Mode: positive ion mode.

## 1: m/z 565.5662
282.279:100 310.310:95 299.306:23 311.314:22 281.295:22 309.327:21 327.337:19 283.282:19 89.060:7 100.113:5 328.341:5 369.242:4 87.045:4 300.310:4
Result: Best ion formula, uncertain: C36H73N2O2+. A better scan would help confirm this. RT = 15.8 min

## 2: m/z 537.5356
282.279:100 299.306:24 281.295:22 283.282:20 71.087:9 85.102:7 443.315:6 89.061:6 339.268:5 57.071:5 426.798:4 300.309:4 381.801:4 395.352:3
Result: [M+H]+ of C34H68N2O2; a weak lead is N-[2-(hexadecanoylamino)ethyl]hexadecanamide, CCCCCCCCCCCCCCCC(=O)NCCNC(=O)CCCCCCCCCCCCCCC or something close to it. RT = 15.8 min.
Assigned peaks: 299.306 C18H39N2O+; 282.279 C18H36NO+; 281.295 C18H37N2+; 85.102 C6H13+; 71.087 C5H11+; 57.071 C4H9+
Possible structures for C34H68N2O2 [M+H]+ (probability): 0.62 N-[2-(hexadecanoylamino)ethyl]hexadecanamide, CCCCCCCCCCCCCCCC(=O)NCCNC(=O)CCCCCCCCCCCCCCC; 0.38 not listed

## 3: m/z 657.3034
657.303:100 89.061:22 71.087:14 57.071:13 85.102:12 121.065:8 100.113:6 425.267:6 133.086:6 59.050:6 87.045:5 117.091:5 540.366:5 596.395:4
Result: Small ions: 133.086 C6H13O3+, 121.065 C8H9O+, 100.113 C6H14N+, 89.061 C4H9O2+, 87.045 C4H7O2+, 85.102 C6H13+. Commonly read as 133.086 (polyethylene glycol unit), 89.061 (polyethylene glycol unit), though other structures fit. Formula: undetermined. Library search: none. RT = 16.1 min

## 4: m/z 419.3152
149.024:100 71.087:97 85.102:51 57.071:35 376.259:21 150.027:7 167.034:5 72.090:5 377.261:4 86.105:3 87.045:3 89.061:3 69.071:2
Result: Formula candidates: C26H43O4+ (64% of fragment height). Under C26H43O4+: assigned ions: 167.034 C8H7O4+, 149.024 C8H5O3+, 85.102 C6H13+, 71.087 C5H11+, 57.071 C4H9+. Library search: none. RT = 16.1 min

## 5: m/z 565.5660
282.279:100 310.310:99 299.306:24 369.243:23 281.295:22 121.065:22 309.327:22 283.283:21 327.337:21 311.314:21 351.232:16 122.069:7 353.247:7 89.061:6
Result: Composition C36H73N2O2+; not identified further. RT = 16.0 min

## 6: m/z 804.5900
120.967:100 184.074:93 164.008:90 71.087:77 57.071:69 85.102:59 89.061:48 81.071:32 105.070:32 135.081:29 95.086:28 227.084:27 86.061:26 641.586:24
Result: Best ion formula, uncertain: C45H84NNaO7P+. Likely class: Glycerophospholipids. RT = 15.9 min.
Assigned peaks: 164.008 C2H8NNaO4P+; 135.081 C9H11O+; 105.070 C8H9+; 95.086 C7H11+; 86.061 C4H8NO+; 85.102 C6H13+; 81.071 C6H9+; 71.087 C5H11+; 57.071 C4H9+

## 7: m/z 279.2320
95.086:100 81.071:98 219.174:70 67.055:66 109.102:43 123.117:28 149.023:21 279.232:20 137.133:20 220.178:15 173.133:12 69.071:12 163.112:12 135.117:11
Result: Tentatively the lipid FA 18:2;O (C18H32O3, [M+H-H2O]+). RT = 15.9 min.
Assigned peaks: 279.232 C18H31O2+ precursor; 219.174 C15H23O+ (loss of C3H8O); 163.112 C11H15O+; 137.133 C10H17+; 135.117 C10H15+; 123.117 C9H15+; 109.102 C8H13+; 95.086 C7H11+; 81.071 C6H9+; 69.071 C5H9+; 67.055 C5H7+

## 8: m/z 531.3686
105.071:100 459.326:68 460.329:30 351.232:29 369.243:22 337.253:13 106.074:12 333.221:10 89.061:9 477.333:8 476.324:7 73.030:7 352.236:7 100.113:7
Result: Best ion formula, uncertain: C32H51O6+. This ion alone may not settle the call. RT = 15.7 min.
Assigned peaks: 459.326 C32H43O2+ (loss of H8O4); 369.243 C24H33O3+; 337.253 C24H33O+; 105.071 C8H9+; 73.030 C3H5O2+

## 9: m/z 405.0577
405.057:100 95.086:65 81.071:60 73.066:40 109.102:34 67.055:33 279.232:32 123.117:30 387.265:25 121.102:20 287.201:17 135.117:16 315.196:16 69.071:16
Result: Small ions: 135.117 C10H15+, 123.117 C9H15+, 121.102 C9H13+, 109.102 C8H13+, 95.086 C7H11+, 81.071 C6H9+, 73.066 C4H9O+, 69.071 C5H9+, 67.055 C5H7+. Formula candidates: C15H18O11P+ (77% of fragment height); C18H17N2O5S2+ (77% of fragment height). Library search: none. RT = 15.8 min

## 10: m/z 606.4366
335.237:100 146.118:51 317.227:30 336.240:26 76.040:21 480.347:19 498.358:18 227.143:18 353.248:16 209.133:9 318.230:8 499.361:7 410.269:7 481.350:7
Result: Likely formula C35H59NO7 ([M+H]+, ion C35H60NO7+). Likely class: Steroids and steroid derivatives. RT = 15.7 min.
Assigned peaks: 498.358 C28H50O7+•; 480.347 C28H48O6+•; 317.227 C24H29+; 227.143 C16H19O+; 209.133 C16H17+; 146.118 C7H16NO2+; 76.040 C2H6NO2+

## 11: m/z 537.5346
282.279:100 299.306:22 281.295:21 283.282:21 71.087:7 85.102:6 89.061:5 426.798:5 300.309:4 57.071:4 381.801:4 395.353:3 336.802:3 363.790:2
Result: Composition C34H69N2O2+; not identified further. RT = 16.0 min

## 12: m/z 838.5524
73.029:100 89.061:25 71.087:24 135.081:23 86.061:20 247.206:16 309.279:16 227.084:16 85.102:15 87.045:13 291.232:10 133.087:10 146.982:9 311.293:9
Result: [M+NH4]+ of C42H76O15; a weak lead is CCCCCCCCCc1ccc(OCCOCCOCCOCCOCCOCCOCCOCCOCCOCCOCCOCCOCCC(=O)O)cc1 or something close to it. RT = 16.1 min.
Assigned peaks: 309.279 C20H37O2+; 291.232 C19H31O2+; 247.206 C17H27O+; 135.081 C9H11O+; 133.087 C6H13O3+; 89.061 C4H9O2+; 87.045 C4H7O2+; 85.102 C6H13+; 73.029 C3H5O2+; 71.087 C5H11+
Possible structures for C42H76O15 [M+NH4]+ (probability): 0.35 CCCCCCCCCc1ccc(OCCOCCOCCOCCOCCOCCOCCOCCOCCOCCOCCOCCOCCC(=O)O)cc1; 0.05 CCCCCCCCCc1ccc(OCCOCCOCCOCCOCCOCCOCCOCCOCCOCCOCCOCCOCC(=O)OC)cc1; 0.60 not listed

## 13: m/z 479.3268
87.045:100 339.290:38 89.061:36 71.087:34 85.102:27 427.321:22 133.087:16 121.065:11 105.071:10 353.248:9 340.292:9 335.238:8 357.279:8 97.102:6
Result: Small ions: 133.087 C6H13O3+, 121.065 C8H9O+, 105.071 C8H9+, 97.102 C7H13+, 89.061 C4H9O2+, 87.045 C4H7O2+, 85.102 C6H13+. Commonly read as 133.087 (polyethylene glycol unit), 89.061 (polyethylene glycol unit), though other structures fit. Formula: undetermined. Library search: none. RT = 16.1 min

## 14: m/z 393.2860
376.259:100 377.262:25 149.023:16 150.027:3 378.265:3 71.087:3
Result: Best ion formula, uncertain: C21H37N4O3+. RT = 15.8 min.
Assigned peaks: 376.259 C21H34N3O3+ (loss of NH3); 149.023 C8H5O3+
Possible structures for C21H33N3O3 [M+NH4]+ (probability): 0.25 CC(C)(C)C(=O)Nc1cc(NC(=O)C(C)(C)C)cc(NC(=O)C(C)(C)C)c1; 0.75 not listed

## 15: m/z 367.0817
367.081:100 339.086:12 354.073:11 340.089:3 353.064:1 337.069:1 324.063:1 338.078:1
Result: Formula candidates: C20H15O7+ (62% of fragment height). The first would be C20H14O7 as [M+H]+. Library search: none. RT = 16.1 min

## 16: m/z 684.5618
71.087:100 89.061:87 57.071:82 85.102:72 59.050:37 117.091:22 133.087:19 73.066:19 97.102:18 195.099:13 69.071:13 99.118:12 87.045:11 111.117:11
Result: Likely formula C36H74O10 ([M+NH4]+, ion C36H78NO10+). Likely class: Organooxygen compounds. RT = 16.0 min.
Assigned peaks: 117.091 C6H13O2+; 111.117 C8H15+; 99.118 C7H15+; 97.102 C7H13+; 87.045 C4H7O2+; 85.102 C6H13+; 73.066 C4H9O+; 71.087 C5H11+; 69.071 C5H9+; 59.050 C3H7O+; 57.071 C4H9+
Possible structures for C36H74O10 [M+NH4]+ (probability): 0.23 CCCCCCCCCCCCOCC(C)OCC(C)OCC(C)OCC(C)OCC(C)OCC(C)OCCOCCOCCO; 0.06 CCCCCCCCCCCCCCCCCCOCCOCCOCCOCCOCCOCCOCCOCCOCCO; 0.04 CCCCCCCCCCCCCCOCC(C)OCC(C)OCC(C)OCC(C)OCCOCCOCCOCCOCCO; 0.67 not listed

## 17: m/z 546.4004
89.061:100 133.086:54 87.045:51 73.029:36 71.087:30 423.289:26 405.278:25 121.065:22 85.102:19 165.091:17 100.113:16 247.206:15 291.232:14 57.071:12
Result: Likely formula C29H52O8 ([M+NH4]+, ion C29H56NO8+). Likely class: Phenol ethers. RT = 16.0 min.
Assigned peaks: 291.232 C19H31O2+; 247.206 C17H27O+; 165.091 C10H13O2+; 121.065 C8H9O+; 87.045 C4H7O2+; 85.102 C6H13+; 73.029 C3H5O2+; 71.087 C5H11+; 57.071 C4H9+
Possible structures for C29H52O8 [M+NH4]+ (probability): 0.44 CCCCCCCCCc1ccc(OCCOCCOCCOCCOCCOCCOCCO)cc1; 0.09 CC(C)CCCCCCc1ccc(OCCOCCOCCOCCOCCOCCOCCO)cc1; 0.47 not listed

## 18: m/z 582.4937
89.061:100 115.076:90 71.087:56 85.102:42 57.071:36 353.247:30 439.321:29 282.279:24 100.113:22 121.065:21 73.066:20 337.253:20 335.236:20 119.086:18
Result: Best ion formula, uncertain: C31H68NO8+. Likely class: Organooxygen compounds. RT = 15.9 min.
Assigned peaks: 282.279 C18H36NO+; 121.065 C8H9O+; 119.086 C9H11+; 115.076 C6H11O2+; 85.102 C6H13+; 73.066 C4H9O+; 71.087 C5H11+; 57.071 C4H9+

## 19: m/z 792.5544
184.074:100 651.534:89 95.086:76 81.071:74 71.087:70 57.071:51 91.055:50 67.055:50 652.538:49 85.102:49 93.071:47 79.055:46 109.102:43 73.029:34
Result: Best ion formula, uncertain: C45H79NO8P+. Likely class: Glycerophospholipids. RT = 15.9 min.
Assigned peaks: 184.074 C5H15NO4P+; 109.102 C8H13+; 95.086 C7H11+; 93.071 C7H9+; 91.055 C7H7+; 85.102 C6H13+; 81.071 C6H9+; 79.055 C6H7+; 73.029 C3H5O2+; 71.087 C5H11+; 67.055 C5H7+; 57.071 C4H9+

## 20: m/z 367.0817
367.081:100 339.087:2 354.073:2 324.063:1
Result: Likely formula C20H14O7 ([M+H]+, ion C20H15O7+). RT = 15.7 min.
Assigned peaks: 367.081 C20H15O7+ precursor; 339.087 C19H15O6+ (loss of CO); 324.063 C18H12O6+•
Possible structures for C20H14O7 [M+H]+ (probability): 0.15 COc1cc(OC)c2c(=C=O)c3c(OC)cc(C(=O)O)cc3c(=C=O)c2c1; 0.85 not listed

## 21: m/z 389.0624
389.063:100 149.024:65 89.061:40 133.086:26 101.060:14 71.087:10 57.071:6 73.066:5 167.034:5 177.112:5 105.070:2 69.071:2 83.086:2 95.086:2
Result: Best ion formula, uncertain: C20H14NaO7+. This ion alone may not settle the call. RT = 15.7 min

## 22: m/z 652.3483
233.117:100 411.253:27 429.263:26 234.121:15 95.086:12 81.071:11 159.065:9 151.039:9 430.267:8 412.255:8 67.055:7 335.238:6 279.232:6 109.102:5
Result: Small ions: 95.086 C7H11+, 81.071 C6H9+, 67.055 C5H7+. Formula: undetermined. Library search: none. RT = 15.8 min

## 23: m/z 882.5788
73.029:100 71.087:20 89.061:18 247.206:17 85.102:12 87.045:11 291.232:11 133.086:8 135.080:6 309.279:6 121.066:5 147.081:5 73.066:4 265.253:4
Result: Small ions: 133.086 C6H13O3+, 121.066 C8H9O+, 89.061 C4H9O2+, 87.045 C4H7O2+, 85.102 C6H13+, 73.029 C3H5O2+, 71.087 C5H11+. Commonly read as 89.061 (polyethylene glycol unit), though other structures fit. Formula: undetermined. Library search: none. RT = 15.8 min

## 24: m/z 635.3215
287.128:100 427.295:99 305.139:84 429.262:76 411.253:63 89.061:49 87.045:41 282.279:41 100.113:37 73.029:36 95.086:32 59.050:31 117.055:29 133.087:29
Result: Small ions: 133.087 C6H13O3+, 117.055 C5H9O3+, 100.113 C6H14N+, 95.086 C7H11+, 89.061 C4H9O2+, 87.045 C4H7O2+, 73.029 C3H5O2+. Commonly read as 133.087 (polyethylene glycol unit), 89.061 (polyethylene glycol unit), though other structures fit. Formula: undetermined. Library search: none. RT = 16.1 min

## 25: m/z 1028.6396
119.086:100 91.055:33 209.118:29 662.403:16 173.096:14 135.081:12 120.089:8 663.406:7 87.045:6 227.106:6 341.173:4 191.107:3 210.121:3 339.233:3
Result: Small ions: 135.081 C9H11O+, 119.086 C9H11+, 91.055 C7H7+, 87.045 C4H7O2+. Commonly read as 91.055 (benzyl or tropylium), though other structures fit. Formula: undetermined. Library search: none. RT = 15.9 min

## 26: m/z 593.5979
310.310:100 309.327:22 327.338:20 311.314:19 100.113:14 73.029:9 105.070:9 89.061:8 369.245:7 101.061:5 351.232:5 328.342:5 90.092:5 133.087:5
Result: Composition C38H77N2O2+; not identified further. RT = 16.0 min

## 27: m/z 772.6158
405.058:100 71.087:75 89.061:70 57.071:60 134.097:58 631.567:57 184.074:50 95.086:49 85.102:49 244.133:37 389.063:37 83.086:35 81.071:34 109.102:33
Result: Small ions: 134.097 C9H12N+, 109.102 C8H13+, 95.086 C7H11+, 89.061 C4H9O2+, 85.102 C6H13+, 83.086 C6H11+, 81.071 C6H9+. Commonly read as 89.061 (polyethylene glycol unit), though other structures fit. Formula: undetermined. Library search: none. RT = 15.7 min

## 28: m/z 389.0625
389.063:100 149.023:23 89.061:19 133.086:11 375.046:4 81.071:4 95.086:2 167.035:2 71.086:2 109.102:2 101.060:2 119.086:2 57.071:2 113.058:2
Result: Small ions: 133.086 C6H13O3+, 119.086 C9H11+, 109.102 C8H13+, 101.060 C5H9O2+, 95.086 C7H11+, 89.061 C4H9O2+, 81.071 C6H9+, 71.086 C5H11+. Commonly read as 133.086 (polyethylene glycol unit), 89.061 (polyethylene glycol unit), though other structures fit. Formula candidates: C17H13N2O9+ (73% of fragment height); C13H19NaO10P+ (80% of fragment height). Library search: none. RT = 16.0 min

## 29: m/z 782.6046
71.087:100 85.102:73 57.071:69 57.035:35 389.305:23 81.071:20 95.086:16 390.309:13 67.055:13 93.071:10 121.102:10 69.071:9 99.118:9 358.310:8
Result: Best ion formula, uncertain: C45H85NO7P+. Likely class: Glycerophospholipids. RT = 15.8 min.
Assigned peaks: 389.305 C25H41O3+; 358.310 C24H40NO+; 121.102 C9H13+; 99.118 C7H15+; 95.086 C7H11+; 93.071 C7H9+; 85.102 C6H13+; 81.071 C6H9+; 71.087 C5H11+; 69.071 C5H9+; 67.055 C5H7+; 57.071 C4H9+; 57.035 C3H5O+

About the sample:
Organism: Fusarium fujikuroi
Acquired on: Q Exactive
Sample metadata: medium: low-nitrogen ICI medium (6 mM NH4NO3); material: culture extract; treatment: conditioned medium of R. solanacearum ΔrmyA mutant (no ralsolamycin)
Study: Fusarium
Tags: Co-Culture 10% ICI 100% ICI
Accession: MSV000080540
